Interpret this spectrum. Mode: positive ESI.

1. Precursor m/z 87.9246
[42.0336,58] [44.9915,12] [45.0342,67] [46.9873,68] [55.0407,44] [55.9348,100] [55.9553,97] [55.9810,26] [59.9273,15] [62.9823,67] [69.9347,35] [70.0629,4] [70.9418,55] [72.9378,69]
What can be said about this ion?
Likely inorganic or metal-containing ion. This scan alone may not settle the call. Estimated probability 0.78.

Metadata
Sample origin: Homo sapiens
Mass spectrometer: 6545 Q-TOF LC/MS
Dose: 05 uL injection
Project: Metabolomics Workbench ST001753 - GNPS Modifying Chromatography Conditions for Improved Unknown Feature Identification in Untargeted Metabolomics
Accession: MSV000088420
